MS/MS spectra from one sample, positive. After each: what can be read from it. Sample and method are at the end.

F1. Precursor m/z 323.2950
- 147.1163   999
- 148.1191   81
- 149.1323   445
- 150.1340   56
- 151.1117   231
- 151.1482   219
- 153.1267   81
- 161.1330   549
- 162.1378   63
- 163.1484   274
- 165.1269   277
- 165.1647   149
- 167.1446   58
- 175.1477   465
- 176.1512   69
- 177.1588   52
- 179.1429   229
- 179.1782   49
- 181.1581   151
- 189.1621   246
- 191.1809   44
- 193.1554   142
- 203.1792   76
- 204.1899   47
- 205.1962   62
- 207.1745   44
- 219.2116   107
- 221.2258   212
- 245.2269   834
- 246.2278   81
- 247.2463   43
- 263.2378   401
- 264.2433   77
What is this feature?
Tentatively the lipid FA 18:2 ester of isopropanol (C21H38O2, [M+H]+). (p = 0.63). RT 406 s.

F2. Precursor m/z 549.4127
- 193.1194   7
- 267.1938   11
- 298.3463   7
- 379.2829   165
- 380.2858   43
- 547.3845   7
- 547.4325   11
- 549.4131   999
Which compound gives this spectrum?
Main product ions: 379.2829 C21H40NaO4+, 267.1938 C14H28NaO3+, 193.1194 C10H18NaO2+. Ion formula probably C31H58NaO6+. (p = 0.80). RT 411 s.

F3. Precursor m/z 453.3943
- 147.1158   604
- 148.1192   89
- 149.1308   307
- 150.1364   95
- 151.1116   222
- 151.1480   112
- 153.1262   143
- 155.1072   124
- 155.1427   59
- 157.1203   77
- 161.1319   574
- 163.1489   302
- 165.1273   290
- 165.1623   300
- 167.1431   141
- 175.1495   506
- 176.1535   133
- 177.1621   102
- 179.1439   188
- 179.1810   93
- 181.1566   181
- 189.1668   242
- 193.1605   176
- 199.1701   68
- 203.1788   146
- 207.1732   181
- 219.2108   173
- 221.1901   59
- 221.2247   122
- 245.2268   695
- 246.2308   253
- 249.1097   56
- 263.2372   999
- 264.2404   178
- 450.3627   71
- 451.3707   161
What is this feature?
Tentatively 3-[(Z)-dodec-5-enoyl]oxyhexadecanoic acid, CCCCCCC=CCCCC(=O)OC(CCCCCCCCCCCCC)CC(=O)O or a related isomer (C28H52O4, [M+H]+). A better scan would help confirm this. (p = 0.54). RT 411 s.
Structure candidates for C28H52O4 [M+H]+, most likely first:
0.54 3-[(Z)-dodec-5-enoyl]oxyhexadecanoic acid, CCCCCCC=CCCCC(=O)OC(CCCCCCCCCCCCC)CC(=O)O
0.09 3-[(Z)-hexadec-9-enoyl]oxydodecanoic acid, CCCCCCC=CCCCCCCCC(=O)OC(CCCCCCCCC)CC(=O)O
0.04 7-[(Z)-hexadec-9-enoyl]oxydodecanoic acid, CCCCCCC=CCCCCCCCC(=O)OC(CCCCC)CCCCCC(=O)O
0.33 not listed

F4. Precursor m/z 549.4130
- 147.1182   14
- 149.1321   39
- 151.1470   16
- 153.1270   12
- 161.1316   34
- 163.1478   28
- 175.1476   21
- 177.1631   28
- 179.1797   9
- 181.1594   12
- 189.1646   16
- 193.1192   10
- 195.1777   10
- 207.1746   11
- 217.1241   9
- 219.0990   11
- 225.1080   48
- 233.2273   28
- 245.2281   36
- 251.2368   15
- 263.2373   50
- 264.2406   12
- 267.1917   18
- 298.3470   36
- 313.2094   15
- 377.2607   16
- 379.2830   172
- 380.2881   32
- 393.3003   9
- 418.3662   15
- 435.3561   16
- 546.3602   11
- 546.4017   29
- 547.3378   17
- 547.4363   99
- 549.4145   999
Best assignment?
Ion C31H58NaO6+, likely [M+Na]+ of C31H58O6; structure open. Class: Fatty Acyls. A better scan would help confirm this. (p = 0.88). RT 413 s.

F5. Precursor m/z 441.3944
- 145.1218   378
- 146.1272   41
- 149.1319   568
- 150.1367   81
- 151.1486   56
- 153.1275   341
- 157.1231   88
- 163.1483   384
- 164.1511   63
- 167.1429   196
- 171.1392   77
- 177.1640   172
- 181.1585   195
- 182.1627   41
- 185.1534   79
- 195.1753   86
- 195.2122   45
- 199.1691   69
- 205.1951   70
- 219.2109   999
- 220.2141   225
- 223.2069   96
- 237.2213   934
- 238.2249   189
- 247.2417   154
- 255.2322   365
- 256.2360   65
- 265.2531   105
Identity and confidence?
Peaks explained: 255.2322 C16H31O2+, 237.2213 C16H29O+, 219.2109 C16H27+, 163.1483 C12H19+, 149.1319 C11H17+, 145.1218 C8H17O2+. Tentatively 9-octadecan-9-yloxy-9-oxononanoic acid, CCCCCCCCCC(CCCCCCCC)OC(=O)CCCCCCCC(=O)O or a related isomer (C27H52O4, [M+H]+). Class: Fatty Acyls. (p = 0.52). RT 415 s.

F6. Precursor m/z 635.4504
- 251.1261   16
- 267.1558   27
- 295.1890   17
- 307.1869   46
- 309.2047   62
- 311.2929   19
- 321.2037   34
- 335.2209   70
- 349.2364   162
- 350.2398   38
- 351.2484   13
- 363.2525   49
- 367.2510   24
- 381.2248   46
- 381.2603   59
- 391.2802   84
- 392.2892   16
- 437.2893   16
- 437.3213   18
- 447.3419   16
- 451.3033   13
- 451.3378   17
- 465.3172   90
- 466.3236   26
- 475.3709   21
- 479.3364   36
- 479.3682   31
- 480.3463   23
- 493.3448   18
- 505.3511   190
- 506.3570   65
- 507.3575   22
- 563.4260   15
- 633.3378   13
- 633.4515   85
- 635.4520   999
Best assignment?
Ion C35H64NaO8+, likely [M+Na]+ of C35H64O8; structure open. (p = 0.88). RT 417 s.

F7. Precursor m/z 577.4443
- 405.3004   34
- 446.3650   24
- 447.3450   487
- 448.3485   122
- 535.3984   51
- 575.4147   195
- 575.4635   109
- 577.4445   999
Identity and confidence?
Losses from the precursor: C3H6 to 535.3984. Ion formula probably C33H62NaO6+. RT 417 s.

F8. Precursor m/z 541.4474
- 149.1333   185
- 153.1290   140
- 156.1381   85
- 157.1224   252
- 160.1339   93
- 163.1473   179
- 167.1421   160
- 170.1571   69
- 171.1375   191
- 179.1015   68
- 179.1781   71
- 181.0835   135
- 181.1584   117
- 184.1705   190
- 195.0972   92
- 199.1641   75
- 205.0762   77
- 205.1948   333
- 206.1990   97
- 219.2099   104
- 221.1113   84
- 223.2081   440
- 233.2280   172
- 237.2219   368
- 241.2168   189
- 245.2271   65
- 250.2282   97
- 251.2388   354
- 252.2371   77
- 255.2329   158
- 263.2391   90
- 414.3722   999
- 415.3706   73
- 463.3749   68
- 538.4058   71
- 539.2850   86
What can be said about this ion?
Ion formula probably C32H61O6+. (p = 0.66). RT 418 s.
Structure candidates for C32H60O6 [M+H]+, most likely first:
0.14 2-(8-carboxyoctanoyloxy)tricosanoic acid, CCCCCCCCCCCCCCCCCCCCCC(OC(=O)CCCCCCCC(=O)O)C(=O)O
0.05 12-(1-octadecanoyloxyethoxy)-12-oxododecanoic acid, CCCCCCCCCCCCCCCCCC(=O)OC(C)OC(=O)CCCCCCCCCCC(=O)O
0.81 not listed

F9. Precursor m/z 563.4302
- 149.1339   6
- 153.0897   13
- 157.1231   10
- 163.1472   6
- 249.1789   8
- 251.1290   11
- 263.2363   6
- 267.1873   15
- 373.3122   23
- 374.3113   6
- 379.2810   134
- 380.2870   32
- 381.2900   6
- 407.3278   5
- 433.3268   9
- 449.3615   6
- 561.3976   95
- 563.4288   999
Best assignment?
Ion formula probably C32H60NaO6+. A better scan would help confirm this. RT 425 s.

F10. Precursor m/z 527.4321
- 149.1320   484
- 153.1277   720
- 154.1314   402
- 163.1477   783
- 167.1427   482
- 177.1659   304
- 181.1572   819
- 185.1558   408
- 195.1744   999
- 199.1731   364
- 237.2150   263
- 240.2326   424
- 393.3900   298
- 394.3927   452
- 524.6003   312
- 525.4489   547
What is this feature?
Ion formula probably C31H59O6+. RT 427 s.

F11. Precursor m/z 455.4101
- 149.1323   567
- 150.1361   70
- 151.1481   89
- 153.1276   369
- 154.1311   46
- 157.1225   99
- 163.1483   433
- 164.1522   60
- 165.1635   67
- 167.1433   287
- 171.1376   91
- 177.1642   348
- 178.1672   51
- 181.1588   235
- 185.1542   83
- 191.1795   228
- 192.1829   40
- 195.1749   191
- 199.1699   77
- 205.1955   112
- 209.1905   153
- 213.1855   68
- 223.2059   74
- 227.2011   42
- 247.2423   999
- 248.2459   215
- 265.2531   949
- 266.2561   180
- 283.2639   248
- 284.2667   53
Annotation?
Ion C28H55O4+, likely [M+H]+ of C28H54O4; structure open. (p = 1.00). RT 428 s.
Structure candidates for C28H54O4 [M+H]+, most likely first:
0.13 2-hexanoyloxydocosanoic acid, CCCCCCCCCCCCCCCCCCCCC(OC(=O)CCCCC)C(=O)O
0.03 2-tetradecanoyloxytetradecanoic acid, CCCCCCCCCCCCCC(=O)OC(CCCCCCCCCCCC)C(=O)O
0.84 not listed

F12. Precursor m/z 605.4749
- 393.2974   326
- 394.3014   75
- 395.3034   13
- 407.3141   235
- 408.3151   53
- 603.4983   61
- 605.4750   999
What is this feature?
Ion formula probably C35H66NaO6+. RT 434 s.

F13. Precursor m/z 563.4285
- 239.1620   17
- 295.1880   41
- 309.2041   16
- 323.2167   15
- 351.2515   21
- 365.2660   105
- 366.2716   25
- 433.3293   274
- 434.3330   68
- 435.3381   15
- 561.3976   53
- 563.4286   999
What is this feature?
Assigned ions: 433.3293 C25H46NaO4+, 365.2660 C20H38NaO4+, 351.2515 C19H36NaO4+, 295.1880 C15H28NaO4+. Ion formula probably C32H60NaO6+. RT 436 s.

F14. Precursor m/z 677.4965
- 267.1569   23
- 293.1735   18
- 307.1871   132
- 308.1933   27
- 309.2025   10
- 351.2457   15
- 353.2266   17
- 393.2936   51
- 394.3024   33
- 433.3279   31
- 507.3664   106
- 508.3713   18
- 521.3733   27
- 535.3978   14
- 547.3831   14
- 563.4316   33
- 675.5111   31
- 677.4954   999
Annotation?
Ion formula probably C38H70NaO8+. This ion alone may not settle the call. (p = 0.53). RT 438 s.

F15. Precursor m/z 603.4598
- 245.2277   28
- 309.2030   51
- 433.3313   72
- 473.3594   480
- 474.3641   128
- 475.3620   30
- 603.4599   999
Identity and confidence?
Ion formula probably C35H64NaO6+. (p = 0.53). RT 440 s.

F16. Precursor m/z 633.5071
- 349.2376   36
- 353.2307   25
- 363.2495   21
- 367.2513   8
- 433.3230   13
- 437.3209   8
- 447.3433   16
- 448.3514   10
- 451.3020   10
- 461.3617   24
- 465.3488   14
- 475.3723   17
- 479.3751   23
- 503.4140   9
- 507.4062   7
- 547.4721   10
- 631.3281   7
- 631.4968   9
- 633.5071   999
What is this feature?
Peaks explained: 479.3751 C29H51O5+, 461.3617 C27H50NaO4+, 363.2495 C20H36NaO4+, 353.2307 C18H34NaO5+. Ion formula probably C37H70NaO6+. (p = 0.70). RT 443 s.

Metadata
Acquired on: maXis
Run type: standard
Method: LC-MS/MS, maXis Q-ToF, positive mode
Material: synthetic acyl ester mixture with fatty acid C7:0
Data set: Synthetic mixtures of acyl esters
Keywords: acyl esters, lipid
